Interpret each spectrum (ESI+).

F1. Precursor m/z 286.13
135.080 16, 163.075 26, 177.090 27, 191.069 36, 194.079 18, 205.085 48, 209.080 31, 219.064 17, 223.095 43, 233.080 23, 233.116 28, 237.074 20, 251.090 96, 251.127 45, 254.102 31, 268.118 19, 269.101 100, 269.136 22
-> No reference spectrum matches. Formula: undetermined. By mass alone: 135.080 C9H11O+. Eluted at 211 s.

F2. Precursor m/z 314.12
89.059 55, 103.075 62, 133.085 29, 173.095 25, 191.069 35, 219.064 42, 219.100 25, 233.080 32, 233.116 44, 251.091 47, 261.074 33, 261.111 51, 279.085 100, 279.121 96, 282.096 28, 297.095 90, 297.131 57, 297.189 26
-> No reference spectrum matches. Formula: undetermined. By mass alone: 133.085 C6H13O3+, 103.075 C5H11O2+, 89.059 C4H9O2+. Often a marker: 133.085 (polyethylene glycol unit), 89.059 (polyethylene glycol unit); isomers are possible. Eluted at 211 s.

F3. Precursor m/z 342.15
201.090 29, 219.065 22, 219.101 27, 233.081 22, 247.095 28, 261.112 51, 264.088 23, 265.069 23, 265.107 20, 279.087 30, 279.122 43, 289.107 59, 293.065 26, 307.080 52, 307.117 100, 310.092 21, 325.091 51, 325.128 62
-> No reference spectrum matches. Formula: undetermined. Eluted at 212 s.

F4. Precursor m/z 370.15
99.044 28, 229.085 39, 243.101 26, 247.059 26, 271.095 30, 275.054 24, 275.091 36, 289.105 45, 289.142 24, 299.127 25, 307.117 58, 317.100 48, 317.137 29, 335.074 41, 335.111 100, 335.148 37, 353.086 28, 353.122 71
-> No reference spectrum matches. Formula: undetermined. By mass alone: 99.044 C5H7O2+. Eluted at 213 s.

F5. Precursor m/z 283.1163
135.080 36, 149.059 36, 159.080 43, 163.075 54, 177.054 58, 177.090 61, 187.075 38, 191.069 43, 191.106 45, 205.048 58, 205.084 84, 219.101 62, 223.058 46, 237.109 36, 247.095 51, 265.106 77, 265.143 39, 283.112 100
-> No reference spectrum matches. Formula: undetermined. By mass alone: 135.080 C9H11O+. Eluted at 217 s.

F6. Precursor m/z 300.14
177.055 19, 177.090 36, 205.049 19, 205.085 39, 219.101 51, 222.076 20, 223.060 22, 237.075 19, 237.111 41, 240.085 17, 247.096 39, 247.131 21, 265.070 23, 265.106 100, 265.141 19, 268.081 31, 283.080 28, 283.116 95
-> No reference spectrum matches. Formula: undetermined. Eluted at 217 s.

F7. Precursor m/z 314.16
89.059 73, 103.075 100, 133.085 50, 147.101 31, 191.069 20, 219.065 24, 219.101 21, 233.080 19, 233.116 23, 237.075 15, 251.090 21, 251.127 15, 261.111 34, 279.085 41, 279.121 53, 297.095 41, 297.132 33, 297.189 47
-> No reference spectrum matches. Formula: undetermined. By mass alone: 147.101 C7H15O3+, 133.085 C6H13O3+, 103.075 C5H11O2+, 89.059 C4H9O2+. Often a marker: 133.085 (polyethylene glycol unit), 89.059 (polyethylene glycol unit); isomers are possible. Eluted at 217 s.

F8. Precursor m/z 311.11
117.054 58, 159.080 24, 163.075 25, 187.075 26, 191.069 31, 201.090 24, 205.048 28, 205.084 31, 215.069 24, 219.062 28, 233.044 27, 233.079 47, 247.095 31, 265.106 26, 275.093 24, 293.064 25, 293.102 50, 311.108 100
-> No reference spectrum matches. Formula: undetermined. By mass alone: 117.054 C5H9O3+. Eluted at 218 s.

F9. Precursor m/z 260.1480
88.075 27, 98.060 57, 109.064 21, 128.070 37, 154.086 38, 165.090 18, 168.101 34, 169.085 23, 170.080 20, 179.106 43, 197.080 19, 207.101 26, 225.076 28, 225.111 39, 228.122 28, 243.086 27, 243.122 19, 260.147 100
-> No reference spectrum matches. Formula: undetermined. By mass alone: 170.080 C8H12NO3+, 154.086 C8H12NO2+, 128.070 C6H10NO2+, 109.064 C7H9O+, 98.060 C5H8NO+, 88.075 C4H10NO+. Eluted at 223 s.

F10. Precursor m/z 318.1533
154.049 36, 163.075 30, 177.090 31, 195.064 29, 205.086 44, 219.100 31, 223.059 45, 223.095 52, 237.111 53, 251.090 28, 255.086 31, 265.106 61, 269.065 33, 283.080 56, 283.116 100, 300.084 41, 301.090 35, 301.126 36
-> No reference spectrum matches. Formula: undetermined. By mass alone: 154.049 C7H8NO3+. Eluted at 227 s.

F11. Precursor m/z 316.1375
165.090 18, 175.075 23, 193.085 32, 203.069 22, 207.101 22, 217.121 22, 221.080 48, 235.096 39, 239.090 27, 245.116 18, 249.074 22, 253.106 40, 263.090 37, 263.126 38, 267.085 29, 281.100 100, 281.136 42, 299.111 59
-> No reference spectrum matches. Formula: undetermined. Eluted at 228 s.

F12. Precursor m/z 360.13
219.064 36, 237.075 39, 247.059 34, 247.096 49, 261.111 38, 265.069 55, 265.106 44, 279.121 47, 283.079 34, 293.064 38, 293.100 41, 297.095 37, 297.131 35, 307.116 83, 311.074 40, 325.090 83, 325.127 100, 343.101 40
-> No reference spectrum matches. Formula: undetermined. Eluted at 228 s.

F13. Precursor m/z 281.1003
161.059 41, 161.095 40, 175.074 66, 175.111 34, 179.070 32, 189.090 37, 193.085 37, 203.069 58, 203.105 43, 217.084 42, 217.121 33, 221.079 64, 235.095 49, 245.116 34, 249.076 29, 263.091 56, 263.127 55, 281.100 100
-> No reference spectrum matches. Formula: undetermined. Eluted at 233 s.

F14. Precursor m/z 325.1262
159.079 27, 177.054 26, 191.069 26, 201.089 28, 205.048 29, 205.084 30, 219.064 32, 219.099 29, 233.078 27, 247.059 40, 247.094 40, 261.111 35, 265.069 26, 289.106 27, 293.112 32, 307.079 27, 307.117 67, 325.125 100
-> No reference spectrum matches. Formula: undetermined. Eluted at 233 s.

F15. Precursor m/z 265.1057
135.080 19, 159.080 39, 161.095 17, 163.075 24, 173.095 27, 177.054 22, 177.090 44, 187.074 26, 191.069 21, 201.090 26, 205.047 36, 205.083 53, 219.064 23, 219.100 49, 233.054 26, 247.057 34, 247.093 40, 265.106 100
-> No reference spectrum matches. Formula: undetermined. By mass alone: 135.080 C9H11O+. Eluted at 234 s.

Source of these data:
Source given for the study: environmental samples
MS platform: Q Exactive
Preparation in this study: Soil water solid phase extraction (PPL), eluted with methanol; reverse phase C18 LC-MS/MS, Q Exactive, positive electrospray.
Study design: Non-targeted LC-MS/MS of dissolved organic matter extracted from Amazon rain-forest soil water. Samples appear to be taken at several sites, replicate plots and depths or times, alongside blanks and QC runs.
Material: soil dissolved organic matter
Method: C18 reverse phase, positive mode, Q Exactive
Extract: solid phase extraction (PPL), methanol
Dataset: Soil DOM
